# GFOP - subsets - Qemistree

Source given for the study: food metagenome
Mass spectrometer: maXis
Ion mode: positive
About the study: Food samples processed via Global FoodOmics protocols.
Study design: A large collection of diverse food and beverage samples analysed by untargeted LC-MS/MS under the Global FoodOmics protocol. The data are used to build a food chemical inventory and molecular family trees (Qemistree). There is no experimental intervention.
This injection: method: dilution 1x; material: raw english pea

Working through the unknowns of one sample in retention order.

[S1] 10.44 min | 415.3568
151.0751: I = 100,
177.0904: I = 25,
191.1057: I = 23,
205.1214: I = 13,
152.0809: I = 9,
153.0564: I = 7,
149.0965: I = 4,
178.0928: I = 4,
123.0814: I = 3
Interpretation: Candidate ion formulas, none certain: C28H47O2+ 0.63. Assuming C28H47O2+: assigned ions: 205.1214 C13H17O2+, 177.0904 C11H13O2+, 151.0751 C9H11O2+, 149.0965 C10H13O+. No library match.

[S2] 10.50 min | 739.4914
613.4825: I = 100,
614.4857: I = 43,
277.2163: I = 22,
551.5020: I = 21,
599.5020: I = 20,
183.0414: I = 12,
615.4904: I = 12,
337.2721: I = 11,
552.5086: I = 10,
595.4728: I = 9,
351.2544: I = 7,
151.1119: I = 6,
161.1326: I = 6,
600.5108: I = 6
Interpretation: Ion formula probably C39H73NaO9P+. This ion alone may not settle the call.
Peak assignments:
m/z 151.1119 C10H15O+
m/z 161.1326 C12H17+
m/z 277.2163 C18H29O2+
m/z 337.2721 C19H38NaO3+
m/z 351.2544 C21H35O4+
m/z 599.5020 C37H68NaO4+

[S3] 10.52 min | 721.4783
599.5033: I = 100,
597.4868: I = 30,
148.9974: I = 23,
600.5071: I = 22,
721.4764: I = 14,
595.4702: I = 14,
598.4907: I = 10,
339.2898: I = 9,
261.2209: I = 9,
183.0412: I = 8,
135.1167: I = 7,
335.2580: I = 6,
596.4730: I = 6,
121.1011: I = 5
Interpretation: Likely formula C39H71O8P ([M+Na]+, ion C39H71NaO8P+). Likely class: Glycerophospholipids.
Peak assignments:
m/z 121.1011 C9H13+
m/z 135.1167 C10H15+
m/z 148.9974 C2H7NaO4P+
m/z 261.2209 C18H29O+
m/z 335.2580 C21H35O3+
m/z 339.2898 C21H39O3+
m/z 597.4868 C37H66NaO4+
m/z 599.5033 C37H68NaO4+
m/z 721.4764 precursor
Structure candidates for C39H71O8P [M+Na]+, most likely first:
CCC=CCC=CCC=CCCCCCCCC(=O)OC(COC(=O)CCCCCCCCCCCCCCC)COP(=O)(O)OCC (0.30)
CCCCCC=CCCCCCCCC(=O)OCC(COP(=O)(O)OCC)OC(=O)CCCCCCCC=CCC=CCCCCCC (0.05)
CCC=CCC=CCC=CCCCCCCCCCC(=O)OC(COC(=O)CCCCCCCCCCCCC)COP(=O)(O)OCC (0.04)
other (0.61)

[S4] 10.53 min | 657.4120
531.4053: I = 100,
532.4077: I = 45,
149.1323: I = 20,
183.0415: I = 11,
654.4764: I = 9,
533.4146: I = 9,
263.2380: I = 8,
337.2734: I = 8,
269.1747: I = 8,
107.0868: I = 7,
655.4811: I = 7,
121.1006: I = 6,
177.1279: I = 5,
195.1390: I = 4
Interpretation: Ion formula probably C35H62O9P+.
Peak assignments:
m/z 121.1006 C9H13+
m/z 149.1323 C11H17+
m/z 177.1279 C12H17O+
m/z 183.0415 C5H12O5P+
m/z 195.1390 C12H19O2+
m/z 263.2380 C18H31O+
m/z 269.1747 C15H25O4+
m/z 337.2734 C21H37O3+
m/z 531.4053 C33H55O5+
Structure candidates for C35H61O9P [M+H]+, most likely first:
CCCCCC=CCC=CCCCCCCCC(=O)OCC(COP(=O)(O)OCC)OC(=O)CCCCCCCC=CCC=O (in silico) (0.19)
other (0.81)

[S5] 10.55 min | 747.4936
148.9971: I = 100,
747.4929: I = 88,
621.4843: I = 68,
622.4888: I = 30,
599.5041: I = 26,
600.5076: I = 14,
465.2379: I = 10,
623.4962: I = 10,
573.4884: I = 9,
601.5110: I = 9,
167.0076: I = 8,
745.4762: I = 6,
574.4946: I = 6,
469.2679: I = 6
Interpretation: [M+Na]+ of C41H73O8P; a weak lead is CCCCCC=CCC=CCCCCCCCC(=O)OCC(COP(=O)(O)OCC)OC(=O)CCCCCCCC=CCC=CCCCCC or something close to it.
Peak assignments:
m/z 148.9971 C2H7NaO4P+
m/z 167.0076 C2H9NaO5P+
m/z 465.2379 C23H39NaO6P+
m/z 469.2679 C23H43NaO6P+
m/z 573.4884 C37H65O4+
m/z 599.5041 C39H67O4+
m/z 747.4929 precursor
Structure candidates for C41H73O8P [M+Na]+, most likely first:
CCCCCC=CCC=CCCCCCCCC(=O)OCC(COP(=O)(O)OCC)OC(=O)CCCCCCCC=CCC=CCCCCC (0.51)
CCCC=CCC=CCCCCCCCC(=O)OCC(COP(=O)(O)OCC)OC(=O)CCCCCCCCCC=CCC=CCCCCC (0.07)
CCCCC=CCC=CCCCCCCCC(=O)OCC(COP(=O)(O)OCC)OC(=O)CCCCCCCC=CCC=CCCCCCC (0.03)
other (0.39)

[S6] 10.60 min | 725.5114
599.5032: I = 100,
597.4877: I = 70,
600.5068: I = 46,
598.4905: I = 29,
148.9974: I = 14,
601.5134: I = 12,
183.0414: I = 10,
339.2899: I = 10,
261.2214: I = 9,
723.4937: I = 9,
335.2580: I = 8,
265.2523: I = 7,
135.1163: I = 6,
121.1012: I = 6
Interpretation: Likely formula C41H73O8P ([M+H]+, ion C41H74O8P+).
Peak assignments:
m/z 121.1012 C9H13+
m/z 135.1163 C10H15+
m/z 183.0414 C5H12O5P+
m/z 261.2214 C18H29O+
m/z 265.2523 C18H33O+
m/z 335.2580 C21H35O3+
m/z 339.2899 C21H39O3+
m/z 599.5032 C39H67O4+
Structure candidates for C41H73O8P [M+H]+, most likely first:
CCCCCC=CCC=CCCCCCCCC(=O)OCC(COP(=O)(O)OCC)OC(=O)CCCCCCCC=CCC=CCCCCC (0.30)
CCC=CCC=CCC=CCCCCCCCCCC(=O)OC(COC(=O)CCCCCCCC=CCCCCCC)COP(=O)(O)OCC (0.09)
other (0.61)

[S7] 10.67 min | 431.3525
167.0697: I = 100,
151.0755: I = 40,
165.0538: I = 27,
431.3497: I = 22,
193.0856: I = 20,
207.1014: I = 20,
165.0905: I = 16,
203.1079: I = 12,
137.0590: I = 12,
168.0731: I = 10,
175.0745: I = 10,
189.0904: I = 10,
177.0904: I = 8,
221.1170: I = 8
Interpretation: Likely formula C28H46O3 ([M+H]+, ion C28H47O3+).
Peak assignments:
m/z 137.0590 C8H9O2+
m/z 151.0755 C9H11O2+
m/z 165.0538 C9H9O3+
m/z 165.0905 C10H13O2+
m/z 167.0697 C9H11O3+
m/z 175.0745 C11H11O2+
m/z 177.0904 C11H13O2+
m/z 189.0904 C12H13O2+
m/z 193.0856 C11H13O3+
m/z 207.1014 C12H15O3+
m/z 221.1170 C13H17O3+
m/z 431.3497 precursor
Structure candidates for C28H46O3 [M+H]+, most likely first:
CC1=C(C)C2=C(CCC(C)(CCCC(C)CCCC(C)CCCC(C)C)O2)C(=O)C1=O (0.11)
CC(=CCC1=C(O)C(C)=C(C)C(=O)C1=O)CCCC(C)CCCC(C)CCCC(C)C (0.06)
Cc1c(O)cc2c(c1C)OC(C)(CCCC(C)CCCC(C)CCCC(C)C)CC2=O (0.05)
Cc1c(O)cc2c(c1C=O)OC(C)(CCCC(C)CCCC(C)CCCC(C)C)CC2 (0.03)
other (0.75)

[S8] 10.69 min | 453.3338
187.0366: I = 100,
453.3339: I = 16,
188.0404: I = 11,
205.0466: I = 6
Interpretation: Ion formula probably C28H46NaO3+.
Peak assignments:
m/z 187.0366 C9H8NaO3+
m/z 453.3339 precursor
Structure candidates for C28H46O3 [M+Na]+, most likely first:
Cc1c(O)cc2c(c1C=O)OC(C)(CCCC(C)CCCC(C)CCCC(C)C)CC2 (0.11)
Cc1cc(O)c(C=O)c2c1OC(C)(CCCC(C)CCCC(C)CCCC(C)C)CC2 (0.10)
CC(=O)c1c(O)ccc2c1OC(C)(CCCC(C)CCCC(C)CCCC(C)C)CC2 (0.06)
CC(=O)c1cc2c(cc1O)OC(C)(CCCC(C)CCCC(C)CCCC(C)C)CC2 (0.04)
other (0.69)
